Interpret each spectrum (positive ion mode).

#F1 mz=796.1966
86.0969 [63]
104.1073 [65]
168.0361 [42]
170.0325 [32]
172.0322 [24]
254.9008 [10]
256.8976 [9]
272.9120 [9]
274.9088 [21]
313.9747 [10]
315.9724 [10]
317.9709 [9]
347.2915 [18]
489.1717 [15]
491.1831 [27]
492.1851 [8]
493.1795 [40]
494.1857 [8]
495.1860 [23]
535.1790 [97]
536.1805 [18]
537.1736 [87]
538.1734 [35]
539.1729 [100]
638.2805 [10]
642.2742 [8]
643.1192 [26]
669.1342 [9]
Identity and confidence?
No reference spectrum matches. Formula: undetermined. Small ions: 104.1073 C5H14NO+, 86.0969 C5H12N+. Possible markers: 104.1073 (choline). tR 1755 s.

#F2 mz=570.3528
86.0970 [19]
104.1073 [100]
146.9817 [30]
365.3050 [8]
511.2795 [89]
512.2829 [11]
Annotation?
A weak lead: LPC 20:2, C28H54NO7P, [M+Na]+. Confidence 0.54. tR 1756 s.
Peaks: 86.0970 C5H12N+; 104.1073 C5H14NO+; 146.9817 C2H5NaO4P+; 511.2795 C25H45NaO7P+

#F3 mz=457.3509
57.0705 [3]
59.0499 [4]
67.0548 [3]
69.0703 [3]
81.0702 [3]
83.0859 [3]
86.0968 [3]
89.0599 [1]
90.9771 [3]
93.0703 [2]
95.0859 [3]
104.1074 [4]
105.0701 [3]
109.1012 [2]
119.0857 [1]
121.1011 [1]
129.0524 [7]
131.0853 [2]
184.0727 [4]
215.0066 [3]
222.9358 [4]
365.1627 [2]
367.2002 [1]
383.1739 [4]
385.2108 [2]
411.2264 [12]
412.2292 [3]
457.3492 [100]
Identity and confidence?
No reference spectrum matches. Formula: undetermined. Small ions: 131.0853 C10H11+, 121.1011 C9H13+, 119.0857 C9H11+, 109.1012 C8H13+, 105.0701 C8H9+, 104.1074 C5H14NO+, 95.0859 C7H11+, 93.0703 C7H9+, 89.0599 C4H9O2+, 86.0968 C5H12N+, 83.0859 C6H11+, 81.0702 C6H9+, 69.0703 C5H9+, 67.0548 C5H7+, 59.0499 C3H7O+, 57.0705 C4H9+. Possible markers: 104.1074 (choline). tR 1757 s.

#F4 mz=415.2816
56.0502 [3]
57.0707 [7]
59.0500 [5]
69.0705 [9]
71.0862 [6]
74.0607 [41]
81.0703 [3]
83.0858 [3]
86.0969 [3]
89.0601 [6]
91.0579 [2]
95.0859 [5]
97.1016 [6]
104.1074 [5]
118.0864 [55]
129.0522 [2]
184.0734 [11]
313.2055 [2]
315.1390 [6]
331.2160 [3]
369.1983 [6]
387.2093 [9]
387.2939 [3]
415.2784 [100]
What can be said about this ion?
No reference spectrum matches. Formula: undetermined. Small ions: 118.0864 C5H12NO2+, 104.1074 C5H14NO+, 97.1016 C7H13+, 95.0859 C7H11+, 89.0601 C4H9O2+, 74.0607 C3H8NO+, 71.0862 C5H11+, 69.0705 C5H9+, 57.0707 C4H9+. tR 1757 s.

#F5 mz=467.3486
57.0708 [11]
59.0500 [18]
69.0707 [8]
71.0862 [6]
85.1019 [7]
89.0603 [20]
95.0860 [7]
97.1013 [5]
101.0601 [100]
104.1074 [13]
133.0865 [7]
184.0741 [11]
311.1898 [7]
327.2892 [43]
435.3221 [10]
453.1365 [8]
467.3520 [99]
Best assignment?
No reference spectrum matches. Tentative formulas, best first: C26H47N2O5+ (84% of fragment height). Small ions: 133.0865 C6H13O3+, 104.1074 C5H14NO+, 101.0601 C5H9O2+, 95.0860 C7H11+, 89.0603 C4H9O2+, 85.1019 C6H13+, 71.0862 C5H11+, 69.0707 C5H9+, 59.0500 C3H7O+. Possible markers: 89.0603 (polyethylene glycol unit). tR 1758 s.

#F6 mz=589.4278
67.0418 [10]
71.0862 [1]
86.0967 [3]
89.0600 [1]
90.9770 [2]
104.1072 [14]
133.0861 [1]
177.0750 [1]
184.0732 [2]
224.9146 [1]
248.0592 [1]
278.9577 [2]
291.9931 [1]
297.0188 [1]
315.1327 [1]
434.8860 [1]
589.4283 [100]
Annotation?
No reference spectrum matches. Formula: undetermined. Small ions: 133.0861 C6H13O3+, 104.1072 C5H14NO+, 89.0600 C4H9O2+, 86.0967 C5H12N+, 71.0862 C5H11+. Possible markers: 104.1072 (choline). tR 1761 s.

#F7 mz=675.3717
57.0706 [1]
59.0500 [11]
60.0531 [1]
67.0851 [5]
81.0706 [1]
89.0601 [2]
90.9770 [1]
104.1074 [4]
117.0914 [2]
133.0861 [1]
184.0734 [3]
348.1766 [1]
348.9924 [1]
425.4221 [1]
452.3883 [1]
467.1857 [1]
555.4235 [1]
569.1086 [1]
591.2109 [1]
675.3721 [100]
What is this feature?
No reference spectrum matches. Formula: undetermined. Small ions: 133.0861 C6H13O3+, 117.0914 C6H13O2+, 104.1074 C5H14NO+, 89.0601 C4H9O2+, 81.0706 C6H9+, 59.0500 C3H7O+, 57.0706 C4H9+. Possible markers: 104.1074 (choline). tR 1766 s.

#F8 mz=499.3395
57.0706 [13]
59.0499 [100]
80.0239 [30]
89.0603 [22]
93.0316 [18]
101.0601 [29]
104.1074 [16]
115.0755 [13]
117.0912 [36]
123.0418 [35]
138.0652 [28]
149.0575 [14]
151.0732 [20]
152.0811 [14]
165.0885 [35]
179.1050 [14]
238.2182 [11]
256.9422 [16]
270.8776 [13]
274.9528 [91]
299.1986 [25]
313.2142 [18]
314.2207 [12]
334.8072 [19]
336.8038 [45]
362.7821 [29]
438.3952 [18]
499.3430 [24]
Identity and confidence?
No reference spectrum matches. Formula: undetermined. Small ions: 117.0912 C6H13O2+, 115.0755 C6H11O2+, 104.1074 C5H14NO+, 101.0601 C5H9O2+, 89.0603 C4H9O2+, 80.0239 C3H2N3+, 59.0499 C3H7O+, 57.0706 C4H9+. Possible markers: 104.1074 (choline), 89.0603 (polyethylene glycol unit). tR 1769 s.

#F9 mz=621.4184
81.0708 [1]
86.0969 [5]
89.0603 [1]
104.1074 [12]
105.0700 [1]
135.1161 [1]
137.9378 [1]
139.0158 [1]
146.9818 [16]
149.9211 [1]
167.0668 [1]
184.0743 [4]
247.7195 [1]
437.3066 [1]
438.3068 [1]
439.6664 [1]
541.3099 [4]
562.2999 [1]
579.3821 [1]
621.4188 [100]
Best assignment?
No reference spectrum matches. Formula: undetermined. Small ions: 104.1074 C5H14NO+, 89.0603 C4H9O2+, 86.0969 C5H12N+. Possible markers: 104.1074 (choline). tR 1769 s.

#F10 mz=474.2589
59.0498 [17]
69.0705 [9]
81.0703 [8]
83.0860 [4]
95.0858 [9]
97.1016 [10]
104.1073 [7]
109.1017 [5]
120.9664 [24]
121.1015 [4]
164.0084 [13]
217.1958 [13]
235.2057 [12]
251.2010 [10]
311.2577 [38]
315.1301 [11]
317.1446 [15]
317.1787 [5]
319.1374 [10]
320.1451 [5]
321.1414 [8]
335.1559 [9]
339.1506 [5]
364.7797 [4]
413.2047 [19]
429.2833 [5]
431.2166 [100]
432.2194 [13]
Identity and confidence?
Likely the lipid LPE 16:1 (C21H42NO7P, [M+Na]+). Confidence 0.83. tR 1774 s.
Peaks: 59.0498 C3H7O+; 69.0705 C5H9+; 81.0703 C6H9+; 83.0860 C6H11+; 95.0858 C7H11+; 97.1016 C7H13+; 104.1073 C5H14NO+; 109.1017 C8H13+; 121.1015 C9H13+; 164.0084 C2H8NNaO4P+; 217.1958 C16H25+; 235.2057 C16H27O+; 251.2010 C16H27O2+; 431.2166 C19H37NaO7P+

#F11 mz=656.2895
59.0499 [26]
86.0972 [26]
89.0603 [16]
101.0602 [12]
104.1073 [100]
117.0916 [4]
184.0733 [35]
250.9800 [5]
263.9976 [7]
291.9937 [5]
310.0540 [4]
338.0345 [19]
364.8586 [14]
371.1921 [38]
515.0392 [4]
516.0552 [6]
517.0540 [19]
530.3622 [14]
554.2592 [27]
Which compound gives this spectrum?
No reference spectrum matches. Formula: undetermined. Small ions: 104.1073 C5H14NO+, 101.0602 C5H9O2+, 89.0603 C4H9O2+, 86.0972 C5H12N+, 59.0499 C3H7O+. Possible markers: 104.1073 (choline), 89.0603 (polyethylene glycol unit). tR 1774 s.

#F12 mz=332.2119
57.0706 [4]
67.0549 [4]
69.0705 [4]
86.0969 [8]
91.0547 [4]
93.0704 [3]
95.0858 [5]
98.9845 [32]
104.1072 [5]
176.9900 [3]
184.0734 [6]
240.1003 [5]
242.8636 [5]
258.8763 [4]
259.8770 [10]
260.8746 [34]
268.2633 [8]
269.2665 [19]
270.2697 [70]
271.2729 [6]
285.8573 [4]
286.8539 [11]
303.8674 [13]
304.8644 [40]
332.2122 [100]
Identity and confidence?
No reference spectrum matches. Formula: undetermined. Small ions: 104.1072 C5H14NO+, 95.0858 C7H11+, 91.0547 C7H7+, 86.0969 C5H12N+, 69.0705 C5H9+, 67.0549 C5H7+, 57.0706 C4H9+. tR 1775 s.

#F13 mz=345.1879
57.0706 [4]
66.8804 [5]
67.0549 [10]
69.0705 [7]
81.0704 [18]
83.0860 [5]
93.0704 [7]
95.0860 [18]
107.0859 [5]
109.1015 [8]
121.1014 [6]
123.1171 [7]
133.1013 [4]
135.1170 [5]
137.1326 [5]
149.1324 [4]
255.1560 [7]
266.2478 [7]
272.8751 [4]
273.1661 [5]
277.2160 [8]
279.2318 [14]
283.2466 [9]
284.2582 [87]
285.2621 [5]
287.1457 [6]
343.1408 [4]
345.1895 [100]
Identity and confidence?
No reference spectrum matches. Formula: undetermined. Small ions: 137.1326 C10H17+, 135.1170 C10H15+, 123.1171 C9H15+, 121.1014 C9H13+, 109.1015 C8H13+, 107.0859 C8H11+, 95.0860 C7H11+, 93.0704 C7H9+, 83.0860 C6H11+, 81.0704 C6H9+, 69.0705 C5H9+, 67.0549 C5H7+, 57.0706 C4H9+. tR 1776 s.

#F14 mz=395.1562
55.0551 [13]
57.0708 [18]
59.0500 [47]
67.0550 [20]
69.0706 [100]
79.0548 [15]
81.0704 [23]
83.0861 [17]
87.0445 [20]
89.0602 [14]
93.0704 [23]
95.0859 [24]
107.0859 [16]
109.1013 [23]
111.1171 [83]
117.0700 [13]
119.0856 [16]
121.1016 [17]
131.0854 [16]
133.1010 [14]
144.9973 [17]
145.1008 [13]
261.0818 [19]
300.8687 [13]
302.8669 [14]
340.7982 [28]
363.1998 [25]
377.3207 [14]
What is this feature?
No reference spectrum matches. Tentative formulas, best first: C16H27O11+ (82% of fragment height); C17H23N4O7+ (77% of fragment height). Small ions: 133.1010 C10H13+, 131.0854 C10H11+, 121.1016 C9H13+, 119.0856 C9H11+, 117.0700 C9H9+, 111.1171 C8H15+, 109.1013 C8H13+, 107.0859 C8H11+, 95.0859 C7H11+, 93.0704 C7H9+, 89.0602 C4H9O2+, 87.0445 C4H7O2+, 83.0861 C6H11+, 81.0704 C6H9+, 79.0548 C6H7+, 69.0706 C5H9+, 67.0550 C5H7+, 59.0500 C3H7O+. tR 1776 s.

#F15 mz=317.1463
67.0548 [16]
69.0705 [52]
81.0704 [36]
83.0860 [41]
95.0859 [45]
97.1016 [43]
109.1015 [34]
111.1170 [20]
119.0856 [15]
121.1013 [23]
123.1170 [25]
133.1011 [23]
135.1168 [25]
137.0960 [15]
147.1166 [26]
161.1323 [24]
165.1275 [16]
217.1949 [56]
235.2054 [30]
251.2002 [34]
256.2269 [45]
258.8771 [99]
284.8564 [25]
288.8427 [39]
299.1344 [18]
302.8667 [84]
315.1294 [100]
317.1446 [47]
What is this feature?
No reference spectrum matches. Formula: undetermined. Small ions: 161.1323 C12H17+, 147.1166 C11H15+, 135.1168 C10H15+, 133.1011 C10H13+, 123.1170 C9H15+, 121.1013 C9H13+, 119.0856 C9H11+, 111.1170 C8H15+, 109.1015 C8H13+, 97.1016 C7H13+, 95.0859 C7H11+, 83.0860 C6H11+, 81.0704 C6H9+, 69.0705 C5H9+, 67.0548 C5H7+. tR 1780 s.

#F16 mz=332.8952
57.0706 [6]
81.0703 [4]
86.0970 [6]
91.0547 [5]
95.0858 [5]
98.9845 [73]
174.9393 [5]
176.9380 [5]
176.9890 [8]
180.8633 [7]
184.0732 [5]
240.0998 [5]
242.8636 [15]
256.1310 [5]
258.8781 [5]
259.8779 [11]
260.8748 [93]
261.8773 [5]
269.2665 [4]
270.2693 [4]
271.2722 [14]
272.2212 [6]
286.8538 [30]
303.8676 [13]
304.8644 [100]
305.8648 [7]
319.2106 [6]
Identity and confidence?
Reads as inorganic or metal-containing ion. Confidence 0.80. tR 1781 s.

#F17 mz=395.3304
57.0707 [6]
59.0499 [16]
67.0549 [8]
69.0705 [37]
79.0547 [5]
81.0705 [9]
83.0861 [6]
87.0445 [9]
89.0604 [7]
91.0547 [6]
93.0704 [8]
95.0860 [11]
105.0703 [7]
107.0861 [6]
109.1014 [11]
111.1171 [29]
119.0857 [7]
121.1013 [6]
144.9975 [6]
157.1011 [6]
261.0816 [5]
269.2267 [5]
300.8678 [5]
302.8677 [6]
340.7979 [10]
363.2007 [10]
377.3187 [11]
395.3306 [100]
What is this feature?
Tentative composition C28H43O+. Confidence 0.81. tR 1783 s.
Peaks: 57.0707 C4H9+; 59.0499 C3H7O+; 67.0549 C5H7+; 69.0705 C5H9+; 79.0547 C6H7+; 81.0705 C6H9+; 83.0861 C6H11+; 91.0547 C7H7+; 93.0704 C7H9+; 95.0860 C7H11+; 105.0703 C8H9+; 107.0861 C8H11+; 109.1014 C8H13+; 111.1171 C8H15+; 119.0857 C9H11+; 121.1013 C9H13+; 157.1011 C12H13+; 269.2267 C20H29+; 395.3306 C28H43O+ precursor

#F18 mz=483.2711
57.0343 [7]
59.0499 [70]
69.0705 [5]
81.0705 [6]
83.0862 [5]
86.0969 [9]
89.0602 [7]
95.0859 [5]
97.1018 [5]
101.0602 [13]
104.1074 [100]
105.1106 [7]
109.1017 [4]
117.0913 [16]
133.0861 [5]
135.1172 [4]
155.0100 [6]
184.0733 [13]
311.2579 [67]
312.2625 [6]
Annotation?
Ion formula C22H44O9P+; adduct and structure open. Likely class: Glycerophospholipids. Confidence 0.96. tR 1784 s.
Peaks: 57.0343 C3H5O+; 59.0499 C3H7O+; 69.0705 C5H9+; 81.0705 C6H9+; 83.0862 C6H11+; 89.0602 C4H9O2+; 95.0859 C7H11+; 97.1018 C7H13+; 101.0602 C5H9O2+; 109.1017 C8H13+; 117.0913 C6H13O2+; 133.0861 C6H13O3+; 135.1172 C10H15+; 155.0100 C3H8O5P+; 184.0733 C9H12O4+•; 311.2579 C19H35O3+

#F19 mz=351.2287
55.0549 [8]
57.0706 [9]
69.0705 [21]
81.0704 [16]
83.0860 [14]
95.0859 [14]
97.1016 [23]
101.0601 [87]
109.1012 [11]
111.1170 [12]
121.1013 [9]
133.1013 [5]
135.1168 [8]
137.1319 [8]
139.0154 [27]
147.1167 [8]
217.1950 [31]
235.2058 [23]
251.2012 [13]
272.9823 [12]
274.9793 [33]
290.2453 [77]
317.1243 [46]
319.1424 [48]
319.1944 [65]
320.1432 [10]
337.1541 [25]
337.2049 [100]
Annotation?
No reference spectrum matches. Formula: undetermined. Small ions: 147.1167 C11H15+, 135.1168 C10H15+, 133.1013 C10H13+, 121.1013 C9H13+, 111.1170 C8H15+, 109.1012 C8H13+, 101.0601 C5H9O2+, 97.1016 C7H13+, 95.0859 C7H11+, 83.0860 C6H11+, 81.0704 C6H9+, 69.0705 C5H9+, 57.0706 C4H9+, 55.0549 C4H7+. tR 1786 s.

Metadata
Sample origin: Bathymodiolus azoricus
Instrument: Q Exactive
Preparation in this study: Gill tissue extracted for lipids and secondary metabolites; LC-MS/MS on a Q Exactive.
Sample metadata: material: gill tissue
Study: Bathymodiolus comp
